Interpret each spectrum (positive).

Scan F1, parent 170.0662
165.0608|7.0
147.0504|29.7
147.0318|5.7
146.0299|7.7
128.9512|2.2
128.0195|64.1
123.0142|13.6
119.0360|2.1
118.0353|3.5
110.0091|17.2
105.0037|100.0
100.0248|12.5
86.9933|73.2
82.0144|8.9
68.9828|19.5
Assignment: Likely magnesium adduct ion: MgC6H12NO3+. Retention 273 s.

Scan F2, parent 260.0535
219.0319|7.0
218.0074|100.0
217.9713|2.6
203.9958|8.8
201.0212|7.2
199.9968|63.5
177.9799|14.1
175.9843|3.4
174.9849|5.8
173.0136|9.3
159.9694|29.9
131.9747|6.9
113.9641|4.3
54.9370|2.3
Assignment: Losses from the precursor: C3H6 to 218.0074. Tentative formulas, best first: C6H15NO8P+ (36% of fragment height). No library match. Retention 269 s.

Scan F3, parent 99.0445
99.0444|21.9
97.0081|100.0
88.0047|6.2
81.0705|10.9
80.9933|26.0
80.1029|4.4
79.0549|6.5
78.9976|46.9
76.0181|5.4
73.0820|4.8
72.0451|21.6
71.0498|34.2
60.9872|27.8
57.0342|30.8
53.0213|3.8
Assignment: Tentative composition C5H7O2+. May be an in-source fragment. Retention 274 s.

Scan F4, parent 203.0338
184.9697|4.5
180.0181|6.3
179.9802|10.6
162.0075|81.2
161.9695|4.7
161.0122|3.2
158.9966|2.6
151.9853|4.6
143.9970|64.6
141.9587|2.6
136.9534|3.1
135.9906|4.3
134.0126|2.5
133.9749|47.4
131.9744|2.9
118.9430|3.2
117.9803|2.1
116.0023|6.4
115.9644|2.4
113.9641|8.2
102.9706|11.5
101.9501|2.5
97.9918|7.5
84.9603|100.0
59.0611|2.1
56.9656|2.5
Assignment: Likely inorganic or metal-containing ion. Retention 269 s.

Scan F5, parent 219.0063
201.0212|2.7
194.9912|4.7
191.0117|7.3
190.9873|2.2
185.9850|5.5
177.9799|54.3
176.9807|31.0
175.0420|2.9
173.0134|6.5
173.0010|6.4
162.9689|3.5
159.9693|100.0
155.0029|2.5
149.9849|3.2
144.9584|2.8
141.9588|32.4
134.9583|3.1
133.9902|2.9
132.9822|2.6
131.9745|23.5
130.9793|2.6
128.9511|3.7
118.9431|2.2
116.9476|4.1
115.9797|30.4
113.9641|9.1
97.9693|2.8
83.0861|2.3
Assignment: Likely inorganic or metal-containing ion. Retention 268 s.

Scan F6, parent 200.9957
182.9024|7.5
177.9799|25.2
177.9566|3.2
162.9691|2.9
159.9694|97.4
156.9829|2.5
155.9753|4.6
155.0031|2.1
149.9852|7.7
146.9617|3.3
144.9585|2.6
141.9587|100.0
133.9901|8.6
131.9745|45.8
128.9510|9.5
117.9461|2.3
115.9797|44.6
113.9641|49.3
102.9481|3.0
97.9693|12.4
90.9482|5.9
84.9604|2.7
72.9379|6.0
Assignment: Likely inorganic or metal-containing ion. Retention 269 s.

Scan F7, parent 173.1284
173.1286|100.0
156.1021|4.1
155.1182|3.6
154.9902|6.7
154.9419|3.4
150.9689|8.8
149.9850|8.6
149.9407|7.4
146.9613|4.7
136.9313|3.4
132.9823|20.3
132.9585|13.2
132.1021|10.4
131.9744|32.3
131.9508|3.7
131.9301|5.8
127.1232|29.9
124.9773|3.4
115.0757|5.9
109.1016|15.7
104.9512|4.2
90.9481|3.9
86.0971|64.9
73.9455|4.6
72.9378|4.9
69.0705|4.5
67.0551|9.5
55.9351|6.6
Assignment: Composition C8H17N2O2+; not identified further. This scan alone may not settle the call. Retention 272 s.

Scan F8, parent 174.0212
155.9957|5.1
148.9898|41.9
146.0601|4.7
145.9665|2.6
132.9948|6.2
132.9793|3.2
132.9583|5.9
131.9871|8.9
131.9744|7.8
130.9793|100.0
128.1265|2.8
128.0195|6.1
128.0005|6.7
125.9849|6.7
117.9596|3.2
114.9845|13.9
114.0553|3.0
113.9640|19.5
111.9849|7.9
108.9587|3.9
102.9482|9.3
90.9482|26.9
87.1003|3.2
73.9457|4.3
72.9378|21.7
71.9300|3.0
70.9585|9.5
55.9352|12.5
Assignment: Likely inorganic or metal-containing ion. Retention 268 s.

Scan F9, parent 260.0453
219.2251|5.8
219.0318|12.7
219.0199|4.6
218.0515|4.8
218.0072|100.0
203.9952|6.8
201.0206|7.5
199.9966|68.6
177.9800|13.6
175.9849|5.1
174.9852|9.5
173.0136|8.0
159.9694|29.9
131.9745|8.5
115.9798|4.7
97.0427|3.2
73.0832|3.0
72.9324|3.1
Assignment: Likely iron adduct ion: FeC8H16N2O4+. Retention 275 s.

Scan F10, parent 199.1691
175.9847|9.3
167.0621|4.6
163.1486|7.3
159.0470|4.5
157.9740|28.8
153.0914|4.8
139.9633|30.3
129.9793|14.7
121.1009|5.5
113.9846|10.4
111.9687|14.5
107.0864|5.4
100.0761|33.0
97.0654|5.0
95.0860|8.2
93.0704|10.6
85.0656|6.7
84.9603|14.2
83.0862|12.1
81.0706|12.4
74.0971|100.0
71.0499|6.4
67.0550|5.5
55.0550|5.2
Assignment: Ion C12H23O2+, likely [M+H]+ of C12H22O2; structure open. Some main peaks are unassigned, so the spectrum may be mixed. Retention 270 s.

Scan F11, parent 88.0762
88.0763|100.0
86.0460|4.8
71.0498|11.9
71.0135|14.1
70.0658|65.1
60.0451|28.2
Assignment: Ion C4H10NO+, likely [M+H]+ of C4H9NO; structure open. Retention 272 s.
Peak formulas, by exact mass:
- 88.0763: precursor
- 71.0498: C4H7O+ (loss of NH3)
- 70.0658: C4H8N+ (loss of H2O)
- 60.0451: C2H6NO+ (loss of C2H4)
Structure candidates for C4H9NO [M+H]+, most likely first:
- N-ethylacetamide, CCNC(C)=O: 43%
- 3-methylazetidin-2-ol, CC1CNC1O: 6%
- 1-methylazetidin-2-ol, CN1CCC1O: 6%
- 2-methylazetidin-2-ol, CC1(O)CCN1: 4%
- something else: 41%

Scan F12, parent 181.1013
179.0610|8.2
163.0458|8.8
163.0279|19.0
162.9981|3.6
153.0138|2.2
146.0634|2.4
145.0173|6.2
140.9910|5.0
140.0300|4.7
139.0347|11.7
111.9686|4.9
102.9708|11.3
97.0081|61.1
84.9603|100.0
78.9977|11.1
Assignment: Likely calcium adduct ion: CaC8H17N2+. Retention 273 s.

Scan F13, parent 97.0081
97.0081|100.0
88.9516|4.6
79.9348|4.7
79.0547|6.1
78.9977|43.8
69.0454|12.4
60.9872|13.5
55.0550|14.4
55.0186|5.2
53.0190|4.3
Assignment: Losses from the precursor: H2O to 78.9977, 2 H2O to 60.9872. No confident formula. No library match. Retention 272 s.

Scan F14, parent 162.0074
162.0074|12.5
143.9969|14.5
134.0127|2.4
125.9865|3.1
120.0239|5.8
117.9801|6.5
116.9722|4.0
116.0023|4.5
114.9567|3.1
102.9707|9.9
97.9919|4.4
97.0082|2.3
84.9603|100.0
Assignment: Likely inorganic or metal-containing ion. Retention 267 s.

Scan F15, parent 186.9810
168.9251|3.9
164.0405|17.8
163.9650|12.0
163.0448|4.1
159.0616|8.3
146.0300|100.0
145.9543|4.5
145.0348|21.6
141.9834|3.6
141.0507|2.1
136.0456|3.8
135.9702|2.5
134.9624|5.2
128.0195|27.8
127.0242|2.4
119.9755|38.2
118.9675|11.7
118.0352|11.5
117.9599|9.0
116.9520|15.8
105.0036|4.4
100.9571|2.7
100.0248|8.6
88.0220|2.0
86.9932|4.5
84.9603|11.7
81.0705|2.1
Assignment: Likely inorganic or metal-containing ion. Retention 272 s.

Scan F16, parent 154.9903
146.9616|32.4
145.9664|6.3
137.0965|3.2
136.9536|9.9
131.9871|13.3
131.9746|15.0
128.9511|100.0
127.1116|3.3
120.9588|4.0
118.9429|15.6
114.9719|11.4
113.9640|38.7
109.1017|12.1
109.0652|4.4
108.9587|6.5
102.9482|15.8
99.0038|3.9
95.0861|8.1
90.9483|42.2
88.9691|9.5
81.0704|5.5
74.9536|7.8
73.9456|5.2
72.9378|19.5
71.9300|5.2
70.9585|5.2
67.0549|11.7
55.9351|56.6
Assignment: Likely inorganic or metal-containing ion. Retention 269 s.

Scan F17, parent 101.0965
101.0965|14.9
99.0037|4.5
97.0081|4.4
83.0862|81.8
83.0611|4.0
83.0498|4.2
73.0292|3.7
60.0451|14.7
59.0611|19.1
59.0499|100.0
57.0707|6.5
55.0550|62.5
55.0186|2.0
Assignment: Ion C6H13O+, likely [M+H]+ of C6H12O; structure open. Retention 271 s.
Peak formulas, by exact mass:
- 101.0965: precursor
- 83.0862: C6H11+ (loss of H2O)
- 59.0499: C3H7O+ (loss of C3H6)
- 57.0707: C4H9+ (loss of C2H4O)
- 55.0550: C4H7+ (loss of C2H6O)
Structure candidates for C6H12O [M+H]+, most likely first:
- Ethyl isopropyl ketone, CCC(=O)C(C)C: 12%
- Methyl isobutyl ketone, CC(=O)CC(C)C: 3%
- something else: 85%

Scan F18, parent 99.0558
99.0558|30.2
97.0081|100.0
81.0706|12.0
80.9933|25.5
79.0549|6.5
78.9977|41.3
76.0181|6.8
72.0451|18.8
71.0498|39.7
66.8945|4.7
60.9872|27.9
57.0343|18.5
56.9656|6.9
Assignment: Losses from the precursor: HCN to 72.0451. By mass alone: 72.0451 C3H6NO+, 71.0498 C4H7O+, 57.0343 C3H5O+. No confident formula. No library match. Retention 272 s.

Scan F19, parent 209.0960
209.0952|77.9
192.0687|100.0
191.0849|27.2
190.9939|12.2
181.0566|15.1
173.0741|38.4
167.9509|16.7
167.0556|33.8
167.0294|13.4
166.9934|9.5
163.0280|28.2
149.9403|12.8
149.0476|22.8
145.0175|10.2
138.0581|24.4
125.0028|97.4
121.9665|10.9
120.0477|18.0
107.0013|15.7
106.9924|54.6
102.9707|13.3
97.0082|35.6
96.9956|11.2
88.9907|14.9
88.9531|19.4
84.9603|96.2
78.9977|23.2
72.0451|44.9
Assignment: By mass alone: 72.0451 C3H6NO+. No confident formula. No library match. Retention 271 s.

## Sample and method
Sample origin: Gossypium
Instrument: Q Exactive
Preparation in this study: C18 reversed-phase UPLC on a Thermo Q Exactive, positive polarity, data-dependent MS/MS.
Run details: material: cotton leaves; method: C18 reversed phase UPLC, positive mode, Q Exactive
Data set: Massive Cotton pos gutcontent faeces
